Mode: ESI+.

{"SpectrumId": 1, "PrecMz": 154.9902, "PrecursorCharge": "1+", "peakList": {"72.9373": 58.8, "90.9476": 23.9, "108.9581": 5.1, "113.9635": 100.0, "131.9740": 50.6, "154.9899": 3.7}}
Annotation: Reads as inorganic or metal-containing ion. Retention 314 s.

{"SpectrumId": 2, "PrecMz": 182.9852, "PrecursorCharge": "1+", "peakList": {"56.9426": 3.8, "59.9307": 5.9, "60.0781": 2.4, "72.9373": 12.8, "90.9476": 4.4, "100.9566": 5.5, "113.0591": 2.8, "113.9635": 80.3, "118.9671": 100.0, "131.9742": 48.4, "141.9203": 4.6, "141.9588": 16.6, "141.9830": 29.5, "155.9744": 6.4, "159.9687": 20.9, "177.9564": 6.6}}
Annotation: Reads as inorganic or metal-containing ion. Retention 351 s.

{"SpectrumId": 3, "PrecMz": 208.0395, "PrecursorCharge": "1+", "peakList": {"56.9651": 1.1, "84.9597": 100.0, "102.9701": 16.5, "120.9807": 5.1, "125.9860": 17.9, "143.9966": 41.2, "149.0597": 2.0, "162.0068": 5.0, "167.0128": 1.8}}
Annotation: Likely calcium adduct ion: CaC7H10N3O2+. Retention 305 s.

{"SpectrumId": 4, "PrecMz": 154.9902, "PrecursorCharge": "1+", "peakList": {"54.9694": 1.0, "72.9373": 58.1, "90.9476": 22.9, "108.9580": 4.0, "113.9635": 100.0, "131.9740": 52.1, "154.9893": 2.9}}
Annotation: Reads as inorganic or metal-containing ion. Retention 400 s.

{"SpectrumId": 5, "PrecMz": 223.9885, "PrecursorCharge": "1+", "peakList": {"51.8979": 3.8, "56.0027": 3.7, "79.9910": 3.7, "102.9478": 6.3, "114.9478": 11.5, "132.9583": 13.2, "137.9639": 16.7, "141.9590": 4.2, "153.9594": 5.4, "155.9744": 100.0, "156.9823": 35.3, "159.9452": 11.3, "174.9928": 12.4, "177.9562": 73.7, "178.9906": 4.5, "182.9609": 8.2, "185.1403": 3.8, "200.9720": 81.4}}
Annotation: Reads as inorganic or metal-containing ion. Retention 407 s.

{"SpectrumId": 6, "PrecMz": 230.1402, "PrecursorCharge": "1+", "peakList": {"58.0655": [11.6, "C3H8N+"], "84.0642": 4.6, "98.9367": 3.4, "124.0866": [9.1, "C6H10N3+"], "148.0876": [4.1, "C8H10N3+ (C4H6N2 lost)"], "202.2160": 8.7, "206.9283": 5.8, "230.1398": [100.0, "C12H16N5+ precursor"]}}
Annotation: Ion formula probably C12H16N5+. This scan alone may not settle the call. Retention 285 s.

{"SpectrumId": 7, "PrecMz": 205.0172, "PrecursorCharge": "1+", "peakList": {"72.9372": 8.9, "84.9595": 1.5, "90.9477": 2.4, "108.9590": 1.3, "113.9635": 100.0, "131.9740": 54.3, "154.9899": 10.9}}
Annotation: Reads as inorganic or metal-containing ion. Retention 365 s.

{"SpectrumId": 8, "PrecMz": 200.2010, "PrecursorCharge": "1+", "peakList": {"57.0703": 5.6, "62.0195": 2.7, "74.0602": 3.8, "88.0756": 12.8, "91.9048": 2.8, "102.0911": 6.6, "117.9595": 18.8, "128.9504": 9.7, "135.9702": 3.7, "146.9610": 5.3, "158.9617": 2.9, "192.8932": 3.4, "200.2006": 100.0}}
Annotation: Composition C12H26NO+; not identified further. Retention 304 s.

{"SpectrumId": 9, "PrecMz": 235.1694, "PrecursorCharge": "1+", "peakList": {"57.0702": [23.1, "C4H9+"], "179.1063": [29.0, "C11H15O2+ (C4H8 lost)"], "235.1688": [100.0, "C15H23O2+ precursor"]}}
Annotation: [M+H]+ of C15H22O2, probably 3,5-Ditert-butyl-4-hydroxybenzaldehyde, CC(C)(C)c1cc(C=O)cc(C(C)(C)C)c1O. Retention 315 s.
Ranked candidates for C15H22O2 [M+H]+: 3,5-Ditert-butyl-4-hydroxybenzaldehyde, CC(C)(C)c1cc(C=O)cc(C(C)(C)C)c1O: 0.88 | 3,5-Di-tert-butylsalicylaldehyde, CC(C)(C)c1cc(C=O)c(O)c(C(C)(C)C)c1: 0.06 | none of these: 0.06

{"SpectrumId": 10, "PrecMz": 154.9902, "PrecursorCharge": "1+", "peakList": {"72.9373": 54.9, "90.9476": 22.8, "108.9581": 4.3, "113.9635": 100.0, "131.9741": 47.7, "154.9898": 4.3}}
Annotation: Reads as inorganic or metal-containing ion. Retention 335 s.

{"SpectrumId": 11, "PrecMz": 194.1175, "PrecursorCharge": "1+", "peakList": {"58.0655": [14.5, "C3H8N+"], "70.9419": 2.1, "91.0147": 1.0, "91.9236": 1.1, "107.0490": [3.1, "C7H7O+ (C4H9NO lost)"], "108.9609": 1.8, "111.9682": 9.6, "129.9788": 5.8, "135.0438": [54.2, "C8H7O2+ (C3H9N lost)"], "194.1172": [100.0, "C11H16NO2+ precursor"]}}
Annotation: [M]+ of C11H16NO2; best candidate, uncertain: (4-carboxyphenyl)methyl-trimethylazanium, C[N+](C)(C)Cc1ccc(C(=O)O)cc1. Retention 340 s.
Ranked candidates for C11H16NO2 [M]+: (4-carboxyphenyl)methyl-trimethylazanium, C[N+](C)(C)Cc1ccc(C(=O)O)cc1: 0.58 | (3-carboxyphenyl)methyl-trimethylazanium, C[N+](C)(C)Cc1cccc(C(=O)O)c1: 0.06 | none of these: 0.36

{"SpectrumId": 12, "PrecMz": 194.1176, "PrecursorCharge": "1+", "peakList": {"52.0457": 0.8, "58.0655": [17.1, "C3H8N+"], "66.8908": 0.9, "80.9947": 0.9, "91.9020": 1.3, "107.0489": [2.6, "C7H7O+ (C4H9NO lost)"], "111.9684": 1.9, "135.0438": [59.6, "C8H7O2+ (C3H9N lost)"], "194.1172": [100.0, "C11H16NO2+ precursor"]}}
Annotation: [M]+ of C11H16NO2; best candidate, uncertain: (4-carboxyphenyl)methyl-trimethylazanium, C[N+](C)(C)Cc1ccc(C(=O)O)cc1. Retention 422 s.
Ranked candidates for C11H16NO2 [M]+: (4-carboxyphenyl)methyl-trimethylazanium, C[N+](C)(C)Cc1ccc(C(=O)O)cc1: 0.58 | (3-carboxyphenyl)methyl-trimethylazanium, C[N+](C)(C)Cc1cccc(C(=O)O)c1: 0.06 | none of these: 0.36

{"SpectrumId": 13, "PrecMz": 194.1175, "PrecursorCharge": "1+", "peakList": {"52.9859": 1.1, "58.0655": [16.1, "C3H8N+"], "70.9419": 2.4, "107.0488": 2.2, "111.9683": 12.6, "129.9790": 7.5, "135.0438": [57.5, "C8H7O2+ (C3H9N lost)"], "194.1173": [100.0, "C11H16NO2+ precursor"]}}
Annotation: [M]+ of C11H16NO2; best candidate, uncertain: (4-carboxyphenyl)methyl-trimethylazanium, C[N+](C)(C)Cc1ccc(C(=O)O)cc1. Retention 360 s.
Ranked candidates for C11H16NO2 [M]+: (4-carboxyphenyl)methyl-trimethylazanium, C[N+](C)(C)Cc1ccc(C(=O)O)cc1: 0.58 | (3-carboxyphenyl)methyl-trimethylazanium, C[N+](C)(C)Cc1cccc(C(=O)O)c1: 0.06 | none of these: 0.36

{"SpectrumId": 14, "PrecMz": 267.1721, "PrecursorCharge": "1+", "peakList": {"89.1147": 5.0, "98.9840": [100.0, "H4O4P+"], "155.0466": [13.0, "C4H12O4P+"], "195.2208": 5.1, "220.9056": 13.1}}
Annotation: [M+H]+ of C12H27O4P; best candidate, uncertain: Tributyl phosphate, CCCCOP(=O)(OCCCC)OCCCC. Likely class: Organic phosphoric acids and derivatives. Retention 313 s.
Ranked candidates for C12H27O4P [M+H]+: Tributyl phosphate, CCCCOP(=O)(OCCCC)OCCCC: 0.63 | Triisobutyl phosphate, CC(C)COP(=O)(OCC(C)C)OCC(C)C: 0.04 | none of these: 0.33

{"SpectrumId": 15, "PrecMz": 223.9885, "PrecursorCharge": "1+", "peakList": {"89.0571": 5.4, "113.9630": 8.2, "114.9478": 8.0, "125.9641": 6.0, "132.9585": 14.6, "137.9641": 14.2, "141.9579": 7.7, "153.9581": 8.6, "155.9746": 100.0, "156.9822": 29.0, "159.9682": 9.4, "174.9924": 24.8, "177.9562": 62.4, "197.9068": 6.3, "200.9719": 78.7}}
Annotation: Reads as inorganic or metal-containing ion. Retention 387 s.

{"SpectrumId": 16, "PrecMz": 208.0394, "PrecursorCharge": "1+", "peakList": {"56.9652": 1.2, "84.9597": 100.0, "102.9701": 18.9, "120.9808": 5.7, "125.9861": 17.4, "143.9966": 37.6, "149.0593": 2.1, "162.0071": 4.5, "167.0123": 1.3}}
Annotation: Likely calcium adduct ion: CaC7H10N3O2+. Retention 328 s.

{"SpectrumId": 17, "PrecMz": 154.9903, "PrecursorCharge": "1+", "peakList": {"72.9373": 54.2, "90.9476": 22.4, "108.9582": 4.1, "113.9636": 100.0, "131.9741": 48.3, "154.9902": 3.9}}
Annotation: Reads as inorganic or metal-containing ion. Retention 358 s.

{"SpectrumId": 18, "PrecMz": 194.1175, "PrecursorCharge": "1+", "peakList": {"58.0655": [18.3, "C3H8N+"], "70.9419": 1.6, "89.9475": 1.1, "107.0488": [2.6, "C7H7O+ (C4H9NO lost)"], "111.9680": 9.2, "129.9785": 6.0, "135.0438": [52.1, "C8H7O2+ (C3H9N lost)"], "148.8812": 1.0, "151.8353": 1.2, "192.2487": 1.1, "194.1173": [100.0, "C11H16NO2+ precursor"]}}
Annotation: [M]+ of C11H16NO2; best candidate, uncertain: (4-carboxyphenyl)methyl-trimethylazanium, C[N+](C)(C)Cc1ccc(C(=O)O)cc1. Retention 381 s.
Ranked candidates for C11H16NO2 [M]+: (4-carboxyphenyl)methyl-trimethylazanium, C[N+](C)(C)Cc1ccc(C(=O)O)cc1: 0.58 | (3-carboxyphenyl)methyl-trimethylazanium, C[N+](C)(C)Cc1cccc(C(=O)O)c1: 0.06 | none of these: 0.36

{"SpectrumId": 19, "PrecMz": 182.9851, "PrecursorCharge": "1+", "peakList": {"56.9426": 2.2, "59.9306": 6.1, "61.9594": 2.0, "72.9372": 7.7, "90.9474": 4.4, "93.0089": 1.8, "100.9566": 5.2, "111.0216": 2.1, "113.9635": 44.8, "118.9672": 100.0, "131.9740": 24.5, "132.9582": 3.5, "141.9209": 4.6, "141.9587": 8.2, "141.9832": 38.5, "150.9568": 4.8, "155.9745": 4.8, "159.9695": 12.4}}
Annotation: Reads as inorganic or metal-containing ion. Retention 382 s.

{"SpectrumId": 20, "PrecMz": 194.1176, "PrecursorCharge": "1+", "peakList": {"55.9100": 1.0, "58.0655": [19.8, "C3H8N+"], "70.9421": 1.9, "107.0491": [2.6, "C7H7O+ (C4H9NO lost)"], "108.9610": 1.3, "109.9939": 1.2, "111.9682": 10.4, "129.9785": 5.1, "135.0438": [55.8, "C8H7O2+ (C3H9N lost)"], "173.9230": 1.2, "194.1171": [100.0, "C11H16NO2+ precursor"]}}
Annotation: [M]+ of C11H16NO2; best candidate, uncertain: (4-carboxyphenyl)methyl-trimethylazanium, C[N+](C)(C)Cc1ccc(C(=O)O)cc1. Retention 319 s.
Ranked candidates for C11H16NO2 [M]+: (4-carboxyphenyl)methyl-trimethylazanium, C[N+](C)(C)Cc1ccc(C(=O)O)cc1: 0.58 | (3-carboxyphenyl)methyl-trimethylazanium, C[N+](C)(C)Cc1cccc(C(=O)O)c1: 0.06 | none of these: 0.36

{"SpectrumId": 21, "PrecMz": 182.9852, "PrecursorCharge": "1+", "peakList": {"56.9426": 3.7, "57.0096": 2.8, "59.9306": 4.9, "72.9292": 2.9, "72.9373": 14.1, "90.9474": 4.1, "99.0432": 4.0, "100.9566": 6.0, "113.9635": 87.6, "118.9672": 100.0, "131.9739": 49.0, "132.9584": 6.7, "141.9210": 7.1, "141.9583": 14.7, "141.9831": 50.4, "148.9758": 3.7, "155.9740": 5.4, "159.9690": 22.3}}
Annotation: Reads as inorganic or metal-containing ion. Retention 320 s.

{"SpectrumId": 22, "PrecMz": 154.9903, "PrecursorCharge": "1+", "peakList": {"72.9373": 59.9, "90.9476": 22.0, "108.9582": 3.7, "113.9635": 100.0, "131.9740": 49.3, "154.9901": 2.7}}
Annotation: Reads as inorganic or metal-containing ion. Retention 294 s.

{"SpectrumId": 23, "PrecMz": 194.1176, "PrecursorCharge": "1+", "peakList": {"50.9466": 0.9, "58.0655": [18.4, "C3H8N+"], "65.9693": 0.9, "77.8917": 1.0, "79.9601": 1.0, "83.0841": 0.9, "111.9680": 4.0, "129.9787": 2.0, "135.0438": [54.7, "C8H7O2+ (C3H9N lost)"], "194.1172": [100.0, "C11H16NO2+ precursor"]}}
Annotation: [M]+ of C11H16NO2; best candidate, uncertain: (4-carboxyphenyl)methyl-trimethylazanium, C[N+](C)(C)Cc1ccc(C(=O)O)cc1. Retention 401 s.
Ranked candidates for C11H16NO2 [M]+: (4-carboxyphenyl)methyl-trimethylazanium, C[N+](C)(C)Cc1ccc(C(=O)O)cc1: 0.58 | (3-carboxyphenyl)methyl-trimethylazanium, C[N+](C)(C)Cc1cccc(C(=O)O)c1: 0.06 | none of these: 0.36

{"SpectrumId": 24, "PrecMz": 194.1175, "PrecursorCharge": "1+", "peakList": {"58.0655": [13.9, "C3H8N+"], "70.9421": 1.3, "84.0481": 1.1, "107.0490": [2.6, "C7H7O+ (C4H9NO lost)"], "109.9587": 1.3, "111.9682": 6.1, "129.9786": 4.3, "135.0438": [55.6, "C8H7O2+ (C3H9N lost)"], "181.8952": 0.9, "194.1172": [100.0, "C11H16NO2+ precursor"]}}
Annotation: [M]+ of C11H16NO2; best candidate, uncertain: (4-carboxyphenyl)methyl-trimethylazanium, C[N+](C)(C)Cc1ccc(C(=O)O)cc1. Retention 289 s.
Ranked candidates for C11H16NO2 [M]+: (4-carboxyphenyl)methyl-trimethylazanium, C[N+](C)(C)Cc1ccc(C(=O)O)cc1: 0.58 | (3-carboxyphenyl)methyl-trimethylazanium, C[N+](C)(C)Cc1cccc(C(=O)O)c1: 0.06 | none of these: 0.36

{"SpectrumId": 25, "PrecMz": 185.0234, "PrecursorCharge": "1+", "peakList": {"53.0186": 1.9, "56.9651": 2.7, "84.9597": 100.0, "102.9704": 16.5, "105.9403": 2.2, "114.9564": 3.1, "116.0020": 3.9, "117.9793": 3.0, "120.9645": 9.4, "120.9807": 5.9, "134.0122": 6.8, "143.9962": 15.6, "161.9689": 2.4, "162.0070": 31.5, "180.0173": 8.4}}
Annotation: Likely calcium adduct ion: CaC5H9N2O3+. Retention 308 s.

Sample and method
Mass spectrometer: Q Exactive
Preparation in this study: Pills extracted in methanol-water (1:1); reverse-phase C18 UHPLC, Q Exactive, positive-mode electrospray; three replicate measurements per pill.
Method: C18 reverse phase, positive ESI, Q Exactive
Treatment: Amoxicillin
Drug class: beta-lactam
Extract: methanol-water (1:1)
Material: drug tablet or capsule
Dataset: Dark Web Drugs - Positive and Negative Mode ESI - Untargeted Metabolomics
Keywords: drugs, dark web, untargeted metabolomics
Repository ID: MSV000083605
